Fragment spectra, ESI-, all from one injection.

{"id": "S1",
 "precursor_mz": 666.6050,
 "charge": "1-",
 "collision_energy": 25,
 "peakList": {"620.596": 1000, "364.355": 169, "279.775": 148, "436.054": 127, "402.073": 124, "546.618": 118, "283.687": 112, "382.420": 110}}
Ion formula probably C41H80NO5-. Class: Sphingolipids. tR 14.2 min.
Annotated peaks: 620.596: C40H78NO3-

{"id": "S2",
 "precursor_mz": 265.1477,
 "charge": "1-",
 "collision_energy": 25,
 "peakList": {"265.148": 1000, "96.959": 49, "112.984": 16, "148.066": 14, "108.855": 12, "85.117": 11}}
The ion is C12H25O4S-. This scan alone may not settle the call. tR 14.4 min.

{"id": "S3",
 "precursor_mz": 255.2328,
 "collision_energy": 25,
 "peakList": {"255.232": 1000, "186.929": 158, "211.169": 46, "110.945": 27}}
Ion formula probably C16H31O2-. Possibly formed in the source. tR 14.4 min.

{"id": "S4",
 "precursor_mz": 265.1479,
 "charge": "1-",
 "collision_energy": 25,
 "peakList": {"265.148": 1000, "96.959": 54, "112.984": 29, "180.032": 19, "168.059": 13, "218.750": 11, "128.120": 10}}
The ion is C12H25O4S-. This scan alone may not settle the call. tR 14.5 min.

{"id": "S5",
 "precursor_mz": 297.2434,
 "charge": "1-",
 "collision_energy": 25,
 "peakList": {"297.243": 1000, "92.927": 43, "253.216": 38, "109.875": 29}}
Ion formula probably C18H33O3-. tR 14.2 min.

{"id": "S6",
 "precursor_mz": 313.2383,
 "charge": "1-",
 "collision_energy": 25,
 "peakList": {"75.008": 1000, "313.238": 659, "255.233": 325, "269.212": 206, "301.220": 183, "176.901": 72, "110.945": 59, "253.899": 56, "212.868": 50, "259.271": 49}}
Likely formula C18H34O4 ([M-H]-, ion C18H33O4-). tR 14.3 min.

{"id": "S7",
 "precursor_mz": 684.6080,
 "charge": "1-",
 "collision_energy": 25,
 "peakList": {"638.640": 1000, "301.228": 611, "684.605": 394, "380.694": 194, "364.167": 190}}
Ion formula probably C42H83ClNO3-. This ion alone may not settle the call. tR 14.3 min.

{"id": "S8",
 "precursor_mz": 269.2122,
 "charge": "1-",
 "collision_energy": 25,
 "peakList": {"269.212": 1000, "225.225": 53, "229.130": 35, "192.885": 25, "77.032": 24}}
The ion is C16H29O3-. This scan alone may not settle the call. tR 14.4 min.

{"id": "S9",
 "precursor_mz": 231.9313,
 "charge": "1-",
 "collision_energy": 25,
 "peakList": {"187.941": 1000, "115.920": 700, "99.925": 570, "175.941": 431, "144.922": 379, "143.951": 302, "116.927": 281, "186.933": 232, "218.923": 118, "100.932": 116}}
Likely inorganic or metal-containing ion. tR 14.2 min.

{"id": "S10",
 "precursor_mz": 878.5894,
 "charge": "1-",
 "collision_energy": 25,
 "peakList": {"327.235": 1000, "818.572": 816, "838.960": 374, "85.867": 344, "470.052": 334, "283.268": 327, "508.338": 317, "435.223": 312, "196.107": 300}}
The ion is C49H85NO10P-. This scan alone may not settle the call. tR 14.3 min.

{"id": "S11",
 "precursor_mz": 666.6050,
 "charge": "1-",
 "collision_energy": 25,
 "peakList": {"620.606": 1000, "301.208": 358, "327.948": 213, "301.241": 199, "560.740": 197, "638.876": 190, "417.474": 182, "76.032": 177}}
Ion formula probably C41H80NO5-. tR 14.4 min.

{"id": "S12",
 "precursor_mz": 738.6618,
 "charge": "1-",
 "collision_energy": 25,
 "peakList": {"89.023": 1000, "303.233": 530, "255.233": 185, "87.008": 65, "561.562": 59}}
Ion formula probably C45H88NO6-. This ion alone may not settle the call. tR 14.4 min.
Annotated peaks: 87.008: C3H3O3- | 89.023: C3H5O3- | 255.233: C16H31O2- | 303.233: C20H31O2- | 561.562: C38H73O2-

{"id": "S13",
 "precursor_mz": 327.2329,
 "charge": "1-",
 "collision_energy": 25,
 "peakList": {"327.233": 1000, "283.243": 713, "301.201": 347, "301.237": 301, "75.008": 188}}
The ion is C22H31O2-. Possibly formed in the source. tR 14.2 min.

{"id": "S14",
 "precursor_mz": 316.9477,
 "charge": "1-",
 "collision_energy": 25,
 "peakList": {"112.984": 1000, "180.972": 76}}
Likely inorganic or metal-containing ion. tR 14.1 min.

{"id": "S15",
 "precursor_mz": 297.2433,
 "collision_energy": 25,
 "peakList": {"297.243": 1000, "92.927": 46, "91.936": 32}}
Ion formula probably C18H33O3-. This scan alone may not settle the call. tR 14.4 min.

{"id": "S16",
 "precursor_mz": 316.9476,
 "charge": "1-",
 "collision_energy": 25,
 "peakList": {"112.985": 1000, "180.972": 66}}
Likely inorganic or metal-containing ion. tR 14.5 min.

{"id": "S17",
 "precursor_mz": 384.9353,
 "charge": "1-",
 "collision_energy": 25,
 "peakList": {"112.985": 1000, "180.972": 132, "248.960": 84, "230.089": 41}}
Reads as salt cluster ion (C6O6F9Na2-). tR 14.5 min.

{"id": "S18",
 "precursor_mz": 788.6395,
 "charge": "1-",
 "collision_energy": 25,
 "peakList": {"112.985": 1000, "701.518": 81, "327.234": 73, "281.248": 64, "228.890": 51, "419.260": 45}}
Ion formula probably C46H87NNaO7-. This ion alone may not settle the call. tR 14.2 min.
Annotated peaks: 112.985: C2H2NaO4- | 281.248: C18H33O2-

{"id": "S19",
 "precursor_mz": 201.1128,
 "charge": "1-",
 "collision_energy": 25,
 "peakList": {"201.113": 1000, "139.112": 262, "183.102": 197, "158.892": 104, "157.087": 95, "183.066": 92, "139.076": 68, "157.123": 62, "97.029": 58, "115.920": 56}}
Losses from the precursor: H2O to 183.102, CO2 to 157.123. tR 14.5 min.

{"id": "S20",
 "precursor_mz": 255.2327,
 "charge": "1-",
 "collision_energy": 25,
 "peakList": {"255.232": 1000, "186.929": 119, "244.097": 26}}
Likely inorganic or metal-containing ion. This scan alone may not settle the call. tR 14.2 min.

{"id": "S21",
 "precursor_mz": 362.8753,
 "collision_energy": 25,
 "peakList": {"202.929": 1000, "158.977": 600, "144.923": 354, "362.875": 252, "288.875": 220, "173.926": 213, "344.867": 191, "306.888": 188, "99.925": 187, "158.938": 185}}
Likely inorganic or metal-containing ion. tR 14.4 min.

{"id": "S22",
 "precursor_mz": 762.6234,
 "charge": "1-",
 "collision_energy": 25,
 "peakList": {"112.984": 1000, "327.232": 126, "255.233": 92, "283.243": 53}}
The ion is C44H85NNaO7-. This ion alone may not settle the call. tR 14.3 min.

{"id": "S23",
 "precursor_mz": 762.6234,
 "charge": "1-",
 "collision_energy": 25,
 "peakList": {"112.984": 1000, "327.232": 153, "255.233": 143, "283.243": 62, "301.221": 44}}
Ion formula probably C44H85NNaO7-. This ion alone may not settle the call. tR 14.1 min.

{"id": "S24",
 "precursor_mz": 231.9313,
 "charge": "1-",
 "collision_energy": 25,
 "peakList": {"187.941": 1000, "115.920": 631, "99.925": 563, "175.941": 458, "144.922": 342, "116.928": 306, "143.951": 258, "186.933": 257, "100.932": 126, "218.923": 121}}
Likely inorganic or metal-containing ion. tR 14.3 min.

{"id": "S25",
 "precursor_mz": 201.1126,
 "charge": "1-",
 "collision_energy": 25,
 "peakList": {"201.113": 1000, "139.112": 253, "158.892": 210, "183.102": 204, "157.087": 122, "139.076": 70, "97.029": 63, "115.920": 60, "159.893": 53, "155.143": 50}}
Losses from the precursor: H2O to 183.102. tR 14.2 min.

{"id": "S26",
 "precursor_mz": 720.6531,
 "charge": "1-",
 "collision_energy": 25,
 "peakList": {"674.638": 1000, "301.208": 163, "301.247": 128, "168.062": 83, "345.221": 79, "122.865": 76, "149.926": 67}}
Ion formula probably C45H86NO5-. This scan alone may not settle the call. tR 14.4 min.

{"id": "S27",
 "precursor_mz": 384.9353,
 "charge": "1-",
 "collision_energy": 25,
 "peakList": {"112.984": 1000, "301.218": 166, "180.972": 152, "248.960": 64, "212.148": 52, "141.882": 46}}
Reads as salt cluster ion (C6O6F9Na2-). tR 14.1 min.

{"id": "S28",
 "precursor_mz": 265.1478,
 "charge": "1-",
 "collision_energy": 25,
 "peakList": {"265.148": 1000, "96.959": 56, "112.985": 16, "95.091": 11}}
Likely formula C12H26O4S ([M-H]-, ion C12H25O4S-). Class: Organic sulfuric acids and derivatives. This scan alone may not settle the call. tR 14.2 min.
Annotated peaks: 96.959: HO4S- | 265.148: C12H25O4S- (precursor)
Candidates for C12H26O4S [M-H]-, with the chance of each: Dodecyl sulfate, CCCCCCCCCCCCOS(=O)(=O)O, p=0.28 | something else, p=0.72

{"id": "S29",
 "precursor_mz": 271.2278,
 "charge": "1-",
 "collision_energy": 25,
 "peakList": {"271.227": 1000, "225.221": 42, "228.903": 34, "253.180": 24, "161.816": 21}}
The ion is C16H31O3-. tR 14.1 min.

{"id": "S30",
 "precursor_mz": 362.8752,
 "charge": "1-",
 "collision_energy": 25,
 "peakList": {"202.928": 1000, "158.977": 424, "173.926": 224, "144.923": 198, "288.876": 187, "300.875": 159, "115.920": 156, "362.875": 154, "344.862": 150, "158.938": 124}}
Likely inorganic or metal-containing ion. tR 14.2 min.

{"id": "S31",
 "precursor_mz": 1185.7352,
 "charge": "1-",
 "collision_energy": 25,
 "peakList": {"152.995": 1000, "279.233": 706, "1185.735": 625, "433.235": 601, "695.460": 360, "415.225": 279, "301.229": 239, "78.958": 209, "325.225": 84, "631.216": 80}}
Likely formula C63H112O16P2 ([M-H]-, ion C63H111O16P2-). Class: Glycerophospholipids. tR 14.5 min.
Annotated peaks: 152.995: C3H6O5P- | 279.233: C18H31O2- | 415.225: C21H36O6P- | 433.235: C21H38O7P- | 1185.735: C63H111O16P2- (precursor)
Candidates for C63H112O16P2 [M-H]-, with the chance of each: CCCCCC=CCC=CCCCCCCCC(=O)OCC(O)COP(=O)(O)OCC(O)COP(=O)(O)OCC(COC(=O)CCCCCCCC=CCC=CCCCCC)OC(=O)CCCCCCCC=CCC=CCCCCC, p=0.43 | 1,2,2'-trilinoleoyl-,1'-monolysocardiolipin, CCCCCC=CCC=CCCCCCCCC(=O)OCC(COP(=O)(O)OCC(O)COP(=O)(O)OCC(CO)OC(=O)CCCCCCCC=CCC=CCCCCC)OC(=O)CCCCCCCC=CCC=CCCCCC, p=0.15 | something else, p=0.42

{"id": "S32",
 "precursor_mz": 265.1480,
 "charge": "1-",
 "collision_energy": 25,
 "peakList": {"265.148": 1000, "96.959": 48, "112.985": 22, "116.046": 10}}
Tentatively Dodecyl sulfate, CCCCCCCCCCCCOS(=O)(=O)O or a related isomer (C12H26O4S, [M-H]-). Class: Organic sulfuric acids and derivatives. This scan alone may not settle the call. tR 14.3 min.
Annotated peaks: 96.959: HO4S- | 265.148: C12H25O4S- (precursor)
Candidates for C12H26O4S [M-H]-, with the chance of each: Dodecyl sulfate, CCCCCCCCCCCCOS(=O)(=O)O, p=0.69 | something else, p=0.31

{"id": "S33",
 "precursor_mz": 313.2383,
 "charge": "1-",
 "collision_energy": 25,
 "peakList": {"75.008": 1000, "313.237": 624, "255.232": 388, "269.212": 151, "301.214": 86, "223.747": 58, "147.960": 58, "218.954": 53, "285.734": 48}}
Likely formula C18H34O4 ([M-H]-, ion C18H33O4-). tR 14.2 min.

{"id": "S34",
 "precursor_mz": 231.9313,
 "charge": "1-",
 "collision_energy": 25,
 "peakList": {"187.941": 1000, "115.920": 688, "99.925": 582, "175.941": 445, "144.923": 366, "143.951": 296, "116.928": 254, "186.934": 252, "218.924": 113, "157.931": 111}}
Likely inorganic or metal-containing ion. tR 14.4 min.

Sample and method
Sample origin: Mus musculus
Acquired on: Thermo Q Exactive Plus Orbitrap
Sample: method: negative mode, reversed phase C18; genotype: wild type; treatment: 24 h fasting, no NAC; material: liver; chromatography: Reversed phase; ACQUITY UPLC CSH C18 (100 x 2.1mm,1.7um)
Study: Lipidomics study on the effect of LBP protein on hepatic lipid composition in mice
